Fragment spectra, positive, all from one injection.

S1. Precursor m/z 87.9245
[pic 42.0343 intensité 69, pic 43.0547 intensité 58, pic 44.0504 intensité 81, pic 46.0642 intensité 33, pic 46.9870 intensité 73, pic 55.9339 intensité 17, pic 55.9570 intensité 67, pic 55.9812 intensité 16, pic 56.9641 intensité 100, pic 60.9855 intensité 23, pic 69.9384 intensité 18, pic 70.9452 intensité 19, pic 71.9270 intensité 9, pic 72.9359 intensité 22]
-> No confident match or formula.

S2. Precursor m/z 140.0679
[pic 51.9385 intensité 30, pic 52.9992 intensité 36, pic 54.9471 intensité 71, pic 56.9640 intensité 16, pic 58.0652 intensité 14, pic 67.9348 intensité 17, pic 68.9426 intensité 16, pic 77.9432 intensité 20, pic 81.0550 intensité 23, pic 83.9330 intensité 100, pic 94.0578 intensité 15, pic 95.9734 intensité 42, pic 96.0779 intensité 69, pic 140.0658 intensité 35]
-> Best ion formula, uncertain: C5H11NNaO2+. The call may need more than this one scan. Much of the strong signal is not assigned to this ion.

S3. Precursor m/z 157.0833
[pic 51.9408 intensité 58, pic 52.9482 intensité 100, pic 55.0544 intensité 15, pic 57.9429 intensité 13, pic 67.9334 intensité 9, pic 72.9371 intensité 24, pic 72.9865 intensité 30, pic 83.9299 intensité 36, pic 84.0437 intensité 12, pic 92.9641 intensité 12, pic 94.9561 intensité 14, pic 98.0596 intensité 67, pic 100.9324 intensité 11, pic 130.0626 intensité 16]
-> By mass alone: 98.0596 C5H8NO+, 84.0437 C4H6NO+.

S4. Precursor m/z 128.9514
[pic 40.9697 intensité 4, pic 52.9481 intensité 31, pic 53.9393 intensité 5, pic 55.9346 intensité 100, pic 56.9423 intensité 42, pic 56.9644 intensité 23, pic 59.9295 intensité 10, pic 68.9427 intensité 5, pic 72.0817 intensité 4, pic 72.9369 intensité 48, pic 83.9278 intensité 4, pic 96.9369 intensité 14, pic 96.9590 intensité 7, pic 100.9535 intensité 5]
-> Reads as inorganic or metal-containing ion. (p = 0.80).

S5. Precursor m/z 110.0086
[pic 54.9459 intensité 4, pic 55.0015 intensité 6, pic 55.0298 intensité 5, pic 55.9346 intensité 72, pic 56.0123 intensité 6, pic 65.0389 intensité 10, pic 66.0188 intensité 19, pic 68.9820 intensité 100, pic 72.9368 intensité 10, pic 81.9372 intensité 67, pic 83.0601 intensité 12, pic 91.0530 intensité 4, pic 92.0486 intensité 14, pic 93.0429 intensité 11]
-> Reads as inorganic or metal-containing ion. (p = 0.80).

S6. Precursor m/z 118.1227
[pic 44.0501 intensité 54 (C2H6N+ (loss of C4H10O)), pic 45.0341 intensité 21 (C2H5O+ (loss of C4H11N)), pic 58.0657 intensité 79 (C3H8N+ (loss of C3H8O)), pic 59.0733 intensité 100, pic 67.9354 intensité 7, pic 71.9295 intensité 5, pic 72.0807 intensité 45 (C4H10N+ (loss of C2H6O)), pic 72.9372 intensité 25, pic 73.9370 intensité 5, pic 74.0961 intensité 16 (C4H12N+ (loss of C2H4O)), pic 85.9366 intensité 5, pic 91.0535 intensité 11, pic 100.1121 intensité 20 (C6H14N+ (loss of H2O)), pic 118.1227 intensité 20 (precursor)]
-> Likely N,N-Diethylethanolamine, CCN(CC)CCO (C6H15NO, [M+H]+). Class: Organonitrogen compounds. (p = 0.79).
Structure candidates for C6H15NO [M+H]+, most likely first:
N,N-Diethylethanolamine, CCN(CC)CCO, p=79%
not listed, p=21%

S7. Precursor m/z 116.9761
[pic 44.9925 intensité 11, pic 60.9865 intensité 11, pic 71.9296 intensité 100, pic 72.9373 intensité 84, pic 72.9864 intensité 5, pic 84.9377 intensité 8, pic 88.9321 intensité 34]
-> Reads as inorganic or metal-containing ion. (p = 0.80).

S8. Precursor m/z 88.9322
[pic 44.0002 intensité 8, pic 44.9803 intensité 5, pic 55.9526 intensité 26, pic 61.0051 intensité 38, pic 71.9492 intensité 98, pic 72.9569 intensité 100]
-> Reads as inorganic or metal-containing ion. (p = 0.80).

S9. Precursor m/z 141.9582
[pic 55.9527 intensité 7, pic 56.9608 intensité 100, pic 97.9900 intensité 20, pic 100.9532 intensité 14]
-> Reads as inorganic or metal-containing ion. (p = 0.65).

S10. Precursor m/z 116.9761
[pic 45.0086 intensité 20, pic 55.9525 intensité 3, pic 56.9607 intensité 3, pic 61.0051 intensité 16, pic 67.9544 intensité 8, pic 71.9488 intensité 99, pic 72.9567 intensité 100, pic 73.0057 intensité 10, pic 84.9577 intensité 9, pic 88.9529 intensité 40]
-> Reads as inorganic or metal-containing ion. (p = 0.80).

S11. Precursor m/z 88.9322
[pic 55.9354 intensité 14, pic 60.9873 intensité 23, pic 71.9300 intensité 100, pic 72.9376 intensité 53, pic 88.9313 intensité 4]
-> Reads as inorganic or metal-containing ion. (p = 0.80).

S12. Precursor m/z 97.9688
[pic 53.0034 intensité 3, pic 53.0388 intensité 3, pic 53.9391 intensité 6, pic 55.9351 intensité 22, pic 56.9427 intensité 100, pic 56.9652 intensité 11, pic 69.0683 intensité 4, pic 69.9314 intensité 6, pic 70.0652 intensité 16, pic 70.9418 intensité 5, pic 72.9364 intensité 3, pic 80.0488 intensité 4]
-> Reads as inorganic or metal-containing ion. (p = 0.80).

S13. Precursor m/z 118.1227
[pic 44.0502 intensité 66 (C2H6N+ (loss of C4H10O)), pic 45.0339 intensité 31 (C2H5O+ (loss of C4H11N)), pic 55.0544 intensité 13 (C4H7+ (loss of C2H9NO)), pic 58.0656 intensité 100 (C3H8N+ (loss of C3H8O)), pic 59.0733 intensité 89, pic 71.9304 intensité 10, pic 72.0812 intensité 49 (C4H10N+ (loss of C2H6O)), pic 72.9368 intensité 23, pic 73.9371 intensité 8, pic 76.9339 intensité 8, pic 85.9381 intensité 6, pic 91.0540 intensité 14, pic 100.1123 intensité 32 (C6H14N+ (loss of H2O)), pic 118.1221 intensité 21 (precursor)]
-> Likely N,N-Diethylethanolamine, CCN(CC)CCO (C6H15NO, [M+H]+). Class: Organonitrogen compounds. (p = 0.78).
Structure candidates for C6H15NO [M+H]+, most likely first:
N,N-Diethylethanolamine, CCN(CC)CCO, p=78%
not listed, p=22%

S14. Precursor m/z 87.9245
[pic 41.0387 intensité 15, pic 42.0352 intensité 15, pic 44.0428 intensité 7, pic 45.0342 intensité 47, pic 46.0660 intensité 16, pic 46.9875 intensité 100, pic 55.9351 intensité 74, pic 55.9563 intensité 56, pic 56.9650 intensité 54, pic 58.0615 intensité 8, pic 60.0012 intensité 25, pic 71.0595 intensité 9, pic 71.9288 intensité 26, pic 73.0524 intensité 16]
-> Reads as inorganic or metal-containing ion. (p = 0.80).

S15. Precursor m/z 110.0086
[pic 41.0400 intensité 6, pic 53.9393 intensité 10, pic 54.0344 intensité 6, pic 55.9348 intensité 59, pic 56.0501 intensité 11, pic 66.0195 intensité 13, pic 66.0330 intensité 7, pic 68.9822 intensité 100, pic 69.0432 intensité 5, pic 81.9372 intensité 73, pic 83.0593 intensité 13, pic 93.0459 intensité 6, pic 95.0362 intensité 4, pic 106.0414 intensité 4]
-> Reads as inorganic or metal-containing ion. (p = 0.80).

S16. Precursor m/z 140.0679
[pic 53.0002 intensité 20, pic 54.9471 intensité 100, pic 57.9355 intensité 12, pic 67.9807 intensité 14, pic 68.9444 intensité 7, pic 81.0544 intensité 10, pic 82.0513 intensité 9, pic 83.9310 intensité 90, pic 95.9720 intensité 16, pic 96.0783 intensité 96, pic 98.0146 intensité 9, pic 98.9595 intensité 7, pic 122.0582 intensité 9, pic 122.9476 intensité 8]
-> Best ion formula, uncertain: C5H11NNaO2+. The call may need more than this one scan. Much of the strong signal is not assigned to this ion.

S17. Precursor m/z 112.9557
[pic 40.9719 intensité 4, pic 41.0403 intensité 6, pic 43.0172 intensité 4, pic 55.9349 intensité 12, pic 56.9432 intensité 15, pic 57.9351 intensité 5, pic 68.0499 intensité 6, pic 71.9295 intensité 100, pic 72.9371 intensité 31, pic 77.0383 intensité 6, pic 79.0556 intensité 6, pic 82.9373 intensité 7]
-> Reads as inorganic or metal-containing ion. (p = 0.80).

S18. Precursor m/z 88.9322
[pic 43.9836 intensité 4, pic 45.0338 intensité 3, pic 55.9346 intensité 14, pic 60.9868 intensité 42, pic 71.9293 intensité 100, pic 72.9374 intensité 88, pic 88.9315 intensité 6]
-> Reads as inorganic or metal-containing ion. (p = 0.80).

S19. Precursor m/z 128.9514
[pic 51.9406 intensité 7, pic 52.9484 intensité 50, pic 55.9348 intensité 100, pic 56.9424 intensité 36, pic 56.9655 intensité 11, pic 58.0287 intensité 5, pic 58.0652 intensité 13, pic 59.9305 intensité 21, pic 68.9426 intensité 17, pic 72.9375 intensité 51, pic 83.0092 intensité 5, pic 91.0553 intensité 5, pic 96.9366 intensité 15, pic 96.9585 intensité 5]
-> Reads as inorganic or metal-containing ion. (p = 0.80).

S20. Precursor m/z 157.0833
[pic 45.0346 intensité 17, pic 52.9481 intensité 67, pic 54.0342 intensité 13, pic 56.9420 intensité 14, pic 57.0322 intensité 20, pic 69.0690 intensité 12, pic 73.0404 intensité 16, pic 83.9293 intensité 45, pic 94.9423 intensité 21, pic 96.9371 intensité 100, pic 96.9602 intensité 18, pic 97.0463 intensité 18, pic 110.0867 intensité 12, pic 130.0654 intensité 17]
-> By mass alone: 69.0690 C5H9+.

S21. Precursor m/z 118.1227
[pic 44.0500 intensité 44 (C2H6N+ (loss of C4H10O)), pic 45.0344 intensité 35 (C2H5O+ (loss of C4H11N)), pic 46.0655 intensité 5 (C2H8N+ (loss of C4H8O)), pic 58.0652 intensité 92 (C3H8N+ (loss of C3H8O)), pic 59.0732 intensité 100, pic 71.9284 intensité 9, pic 72.0810 intensité 34 (C4H10N+ (loss of C2H6O)), pic 72.9358 intensité 25, pic 73.9379 intensité 5, pic 74.0967 intensité 19 (C4H12N+ (loss of C2H4O)), pic 85.9373 intensité 3, pic 91.0546 intensité 6, pic 100.1119 intensité 29 (C6H14N+ (loss of H2O)), pic 118.1223 intensité 29 (precursor)]
-> Likely N,N-Diethylethanolamine, CCN(CC)CCO (C6H15NO, [M+H]+). (p = 0.79).
Structure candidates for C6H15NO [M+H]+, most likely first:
N,N-Diethylethanolamine, CCN(CC)CCO, p=79%
not listed, p=21%

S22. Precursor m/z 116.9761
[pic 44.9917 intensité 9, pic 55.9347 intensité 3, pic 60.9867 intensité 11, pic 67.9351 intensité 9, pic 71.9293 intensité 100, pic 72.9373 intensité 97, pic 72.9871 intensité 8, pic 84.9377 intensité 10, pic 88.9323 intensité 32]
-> Reads as inorganic or metal-containing ion. (p = 0.80).

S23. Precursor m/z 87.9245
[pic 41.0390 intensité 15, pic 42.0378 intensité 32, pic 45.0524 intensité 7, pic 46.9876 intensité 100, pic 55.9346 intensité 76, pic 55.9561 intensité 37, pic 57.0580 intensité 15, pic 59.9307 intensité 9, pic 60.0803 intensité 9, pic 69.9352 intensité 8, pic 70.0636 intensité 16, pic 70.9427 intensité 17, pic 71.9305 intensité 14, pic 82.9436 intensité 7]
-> Reads as inorganic or metal-containing ion. (p = 0.80).

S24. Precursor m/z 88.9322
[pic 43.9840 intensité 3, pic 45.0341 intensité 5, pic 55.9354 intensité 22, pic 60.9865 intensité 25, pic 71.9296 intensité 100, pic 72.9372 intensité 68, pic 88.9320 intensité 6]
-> Reads as inorganic or metal-containing ion. (p = 0.80).

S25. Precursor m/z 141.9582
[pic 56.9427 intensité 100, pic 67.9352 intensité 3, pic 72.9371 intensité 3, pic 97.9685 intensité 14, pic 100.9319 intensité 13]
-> Reads as inorganic or metal-containing ion. (p = 0.80).

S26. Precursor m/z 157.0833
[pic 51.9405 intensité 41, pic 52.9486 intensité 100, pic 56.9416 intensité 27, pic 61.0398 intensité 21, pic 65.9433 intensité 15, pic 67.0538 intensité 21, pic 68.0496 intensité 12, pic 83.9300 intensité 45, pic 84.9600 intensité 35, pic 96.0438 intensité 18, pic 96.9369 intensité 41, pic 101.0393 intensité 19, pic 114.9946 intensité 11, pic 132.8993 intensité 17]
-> Not annotated.

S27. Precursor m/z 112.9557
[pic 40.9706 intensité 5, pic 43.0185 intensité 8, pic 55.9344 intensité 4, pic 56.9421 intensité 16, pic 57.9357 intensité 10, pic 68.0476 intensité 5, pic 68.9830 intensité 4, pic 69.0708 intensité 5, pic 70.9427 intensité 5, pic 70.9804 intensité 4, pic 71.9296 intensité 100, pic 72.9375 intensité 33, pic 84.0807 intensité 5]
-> Reads as inorganic or metal-containing ion. (p = 0.80).

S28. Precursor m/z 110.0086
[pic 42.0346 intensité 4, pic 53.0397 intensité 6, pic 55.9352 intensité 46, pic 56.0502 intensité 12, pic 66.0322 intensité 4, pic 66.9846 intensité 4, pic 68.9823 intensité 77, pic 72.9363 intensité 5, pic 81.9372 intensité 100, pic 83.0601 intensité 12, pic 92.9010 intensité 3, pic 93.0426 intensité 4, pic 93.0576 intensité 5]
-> Reads as inorganic or metal-containing ion. (p = 0.80).

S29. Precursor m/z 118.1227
[pic 44.0502 intensité 40 (C2H6N+ (loss of C4H10O)), pic 45.0343 intensité 18 (C2H5O+ (loss of C4H11N)), pic 46.0648 intensité 6 (C2H8N+ (loss of C4H8O)), pic 55.0542 intensité 7 (C4H7+ (loss of C2H9NO)), pic 58.0653 intensité 82 (C3H8N+ (loss of C3H8O)), pic 59.0733 intensité 100, pic 68.9348 intensité 7, pic 71.9297 intensité 9, pic 72.0809 intensité 44 (C4H10N+ (loss of C2H6O)), pic 72.9356 intensité 14, pic 74.0961 intensité 26 (C4H12N+ (loss of C2H4O)), pic 91.0539 intensité 20, pic 100.1121 intensité 25 (C6H14N+ (loss of H2O)), pic 118.1210 intensité 15 (precursor)]
-> Likely N,N-Diethylethanolamine, CCN(CC)CCO (C6H15NO, [M+H]+). Class: Organonitrogen compounds. (p = 0.78).
Structure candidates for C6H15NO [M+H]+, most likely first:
N,N-Diethylethanolamine, CCN(CC)CCO, p=78%
not listed, p=22%

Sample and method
Species: Homo sapiens
Instrument: 6545 Q-TOF LC/MS
Study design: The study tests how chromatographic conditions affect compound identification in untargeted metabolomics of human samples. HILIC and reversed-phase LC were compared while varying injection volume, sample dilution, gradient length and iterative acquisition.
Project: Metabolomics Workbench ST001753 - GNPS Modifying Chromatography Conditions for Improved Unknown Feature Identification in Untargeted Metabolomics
